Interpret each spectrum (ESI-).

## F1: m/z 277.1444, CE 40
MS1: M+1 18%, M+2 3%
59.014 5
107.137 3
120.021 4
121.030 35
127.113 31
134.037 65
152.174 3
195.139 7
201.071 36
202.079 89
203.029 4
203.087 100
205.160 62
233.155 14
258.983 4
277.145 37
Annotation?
Composition C16H21O4-; not identified further. Eluted at 27 s.

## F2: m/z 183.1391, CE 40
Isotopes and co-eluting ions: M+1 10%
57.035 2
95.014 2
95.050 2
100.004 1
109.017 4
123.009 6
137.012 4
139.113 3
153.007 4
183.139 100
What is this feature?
C11H19O2-; most likely C11H20O2 as [M-H]-. No structure assigned. Eluted at 27 s.

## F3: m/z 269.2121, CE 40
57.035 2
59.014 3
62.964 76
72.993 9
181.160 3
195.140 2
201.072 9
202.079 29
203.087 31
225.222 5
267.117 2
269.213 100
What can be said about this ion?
C16H29O3-; most likely C16H30O3 as [M-H]-. No structure assigned. The spectrum may be mixed. Eluted at 25 s.

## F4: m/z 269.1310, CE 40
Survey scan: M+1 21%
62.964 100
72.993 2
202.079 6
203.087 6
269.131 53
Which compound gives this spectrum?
Best ion formula, uncertain: C14H22O3P-. Confidence 0.57. Eluted at 26 s.
Candidates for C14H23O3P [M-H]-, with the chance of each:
- (2,4-ditert-butylphenyl) dihydrogen phosphite, CC(C)(C)c1ccc(OP(O)O)c(C(C)(C)C)c1 13%
- (3,5-ditert-butylphenyl) dihydrogen phosphite, CC(C)(C)c1cc(OP(O)O)cc(C(C)(C)C)c1 3%
- not listed 84%

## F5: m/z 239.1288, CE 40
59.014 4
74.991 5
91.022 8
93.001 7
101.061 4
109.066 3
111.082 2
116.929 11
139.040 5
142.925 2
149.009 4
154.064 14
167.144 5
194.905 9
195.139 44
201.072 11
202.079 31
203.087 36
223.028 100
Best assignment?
Best ion formula, uncertain: C13H19O4-. This spectrum alone may not be enough to confirm it. Much of the strong signal is not assigned to this ion. The spectrum may be mixed. Eluted at 26 s.

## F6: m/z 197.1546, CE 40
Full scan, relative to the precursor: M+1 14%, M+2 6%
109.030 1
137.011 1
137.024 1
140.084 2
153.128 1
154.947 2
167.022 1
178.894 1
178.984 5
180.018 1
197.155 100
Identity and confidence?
C12H21O2-; most likely C12H22O2 as [M-H]-. No structure assigned. Eluted at 26 s.

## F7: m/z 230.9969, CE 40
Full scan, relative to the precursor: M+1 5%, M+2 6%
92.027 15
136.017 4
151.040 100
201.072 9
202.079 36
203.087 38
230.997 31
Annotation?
Tentatively Vanillin-4-sulfate, COc1cc(C=O)ccc1OS(=O)(=O)O or a related isomer (C8H8O6S, [M-H]-). Class: Organic sulfuric acids and derivatives. Confidence 0.68. Eluted at 28 s.
Peaks:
- 92.027 C6H4O-•
- 151.040 C8H7O3-
- 230.997 C8H7O6S- precursor
Candidates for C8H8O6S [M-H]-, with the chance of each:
- Vanillin-4-sulfate, COc1cc(C=O)ccc1OS(=O)(=O)O 24%
- COc1ccc(C=O)cc1OS(=O)(=O)O (in silico) 3%
- not listed 73%

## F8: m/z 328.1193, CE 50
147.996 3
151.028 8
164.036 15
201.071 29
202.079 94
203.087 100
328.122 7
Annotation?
Ranked ion formulas (unconfirmed): C18H18NO5-, score 0.94. Top candidate: [M-H]- of C18H19NO5. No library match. The spectrum may be mixed. Eluted at 27 s.

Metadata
MS platform: Thermo Orbitrap Exploris 120
Run type: pooled QC
Sample: chromatography: HILIC; Atlantis Premier BEH Z-HILIC Column (2.1 × 100 mm, 1.7 μm); material: Colon
Study: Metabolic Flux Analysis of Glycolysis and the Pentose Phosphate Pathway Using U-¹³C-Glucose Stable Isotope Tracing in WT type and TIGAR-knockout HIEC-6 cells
